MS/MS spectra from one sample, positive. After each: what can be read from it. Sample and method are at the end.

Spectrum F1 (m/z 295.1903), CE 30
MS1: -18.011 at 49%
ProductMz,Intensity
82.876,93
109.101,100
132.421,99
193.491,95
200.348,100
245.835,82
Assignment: Ion formula probably C17H27O4+. Some main peaks are unassigned, so the spectrum may be mixed. Elutes at 7.4 min.

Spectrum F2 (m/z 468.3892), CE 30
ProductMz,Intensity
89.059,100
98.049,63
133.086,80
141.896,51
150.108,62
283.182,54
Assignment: Ion formula probably C24H54NO7+. This scan alone may not settle the call. Some main peaks are unassigned, so the spectrum may be mixed. Elutes at 7.1 min.

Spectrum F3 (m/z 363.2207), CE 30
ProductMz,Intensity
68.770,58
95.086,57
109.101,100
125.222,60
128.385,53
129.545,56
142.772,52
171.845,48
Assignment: Ion formula probably C17H32NO7+. The selected precursor is its M+1 isotope peak. Elutes at 7.4 min.

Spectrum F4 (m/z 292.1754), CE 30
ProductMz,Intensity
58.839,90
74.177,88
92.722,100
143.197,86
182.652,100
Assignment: Ion formula probably C13H26NO6+. This ion alone may not settle the call. Some main peaks are unassigned, so the spectrum may be mixed. Elutes at 7.4 min.

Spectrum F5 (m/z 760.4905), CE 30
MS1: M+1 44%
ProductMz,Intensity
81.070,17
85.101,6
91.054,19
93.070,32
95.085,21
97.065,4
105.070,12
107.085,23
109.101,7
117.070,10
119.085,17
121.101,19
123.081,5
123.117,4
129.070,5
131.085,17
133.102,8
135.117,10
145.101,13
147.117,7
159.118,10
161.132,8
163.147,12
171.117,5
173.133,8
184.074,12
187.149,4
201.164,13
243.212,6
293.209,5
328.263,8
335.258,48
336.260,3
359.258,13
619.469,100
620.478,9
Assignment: Composition C43H71NO8P+; not identified further. Likely class: Glycerophospholipids. Estimated probability 1.00. Elutes at 7.5 min.

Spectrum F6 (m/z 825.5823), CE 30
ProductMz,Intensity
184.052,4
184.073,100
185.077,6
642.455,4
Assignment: Likely the lipid PC 38:5;O (C46H82NO9P, [M+H]+). The selected precursor is its M+1 isotope peak. Estimated probability 0.77. Elutes at 7.3 min.

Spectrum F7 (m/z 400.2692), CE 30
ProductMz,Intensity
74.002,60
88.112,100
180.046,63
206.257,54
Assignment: Ion formula probably C21H38NO6+. This scan alone may not settle the call. Estimated probability 0.86. The spectrum may be mixed. Elutes at 7.5 min.

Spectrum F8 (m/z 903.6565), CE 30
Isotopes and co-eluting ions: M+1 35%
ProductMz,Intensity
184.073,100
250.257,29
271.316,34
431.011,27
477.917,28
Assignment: Ion formula probably C52H92N2O8P+. This scan alone may not settle the call. Elutes at 7.1 min.

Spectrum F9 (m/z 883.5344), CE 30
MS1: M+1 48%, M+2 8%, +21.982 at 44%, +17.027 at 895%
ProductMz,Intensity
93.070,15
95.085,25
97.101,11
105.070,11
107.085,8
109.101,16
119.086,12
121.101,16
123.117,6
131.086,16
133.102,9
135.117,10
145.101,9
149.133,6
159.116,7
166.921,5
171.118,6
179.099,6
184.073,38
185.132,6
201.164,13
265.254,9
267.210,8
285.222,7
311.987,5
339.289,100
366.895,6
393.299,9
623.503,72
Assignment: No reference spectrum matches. No formula scored well. By mass alone: 131.086 C10H11+, 121.101 C9H13+, 109.101 C8H13+, 95.085 C7H11+, 93.070 C7H9+. Elutes at 7.4 min.

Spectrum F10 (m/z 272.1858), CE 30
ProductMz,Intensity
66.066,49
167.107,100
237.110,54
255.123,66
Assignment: Composition C14H26NO4+; not identified further. This scan alone may not settle the call. Some main peaks are unassigned, so the spectrum may be mixed. Elutes at 7.4 min.

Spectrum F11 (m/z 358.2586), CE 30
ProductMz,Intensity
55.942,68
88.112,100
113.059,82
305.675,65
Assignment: Ion formula probably C19H36NO5+. Estimated probability 0.85. Elutes at 7.0 min.

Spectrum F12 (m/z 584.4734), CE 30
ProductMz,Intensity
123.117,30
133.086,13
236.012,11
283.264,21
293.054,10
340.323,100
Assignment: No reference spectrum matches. No formula scored well. By mass alone: 133.086 C6H13O3+, 123.117 C9H15+. The spectrum may be mixed. Elutes at 7.3 min.

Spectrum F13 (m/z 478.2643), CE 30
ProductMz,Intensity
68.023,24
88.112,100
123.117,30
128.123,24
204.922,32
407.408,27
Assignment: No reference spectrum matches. No formula scored well. By mass alone: 123.117 C9H15+, 88.112 C5H14N+. Elutes at 7.1 min.

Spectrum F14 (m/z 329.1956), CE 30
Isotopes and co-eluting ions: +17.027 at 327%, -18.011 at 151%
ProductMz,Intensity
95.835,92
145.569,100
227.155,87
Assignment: Ion formula probably C17H29O6+. This ion alone may not settle the call. Some main peaks are unassigned, so the spectrum may be mixed. Elutes at 7.0 min.

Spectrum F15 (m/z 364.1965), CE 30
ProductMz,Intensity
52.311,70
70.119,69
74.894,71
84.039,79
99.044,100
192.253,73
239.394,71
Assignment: Ion C16H30NO8+, likely [M+NH4]+ of C16H26O8; structure open. Some main peaks are unassigned, so the spectrum may be mixed. The spectrum may be mixed. Elutes at 7.4 min.

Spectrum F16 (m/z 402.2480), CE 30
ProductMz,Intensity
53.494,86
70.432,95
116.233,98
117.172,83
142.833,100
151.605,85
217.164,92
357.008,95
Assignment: Ion formula probably C20H36NO7+. This ion alone may not settle the call. Some main peaks are unassigned, so the spectrum may be mixed. The spectrum may be mixed. Elutes at 7.3 min.

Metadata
Sample origin: Caenorhabditis elegans
Acquired on: Thermo Orbitrap ID-X Tribrid
Run details: time: day 1 adult; material: whole worms (day 1 adults); method: positive mode lipidomics, C18; medium: NGM plates with OP50, 51 mM NaCl; genotype: wild type; sample source: C.Elegans tissue
Dataset: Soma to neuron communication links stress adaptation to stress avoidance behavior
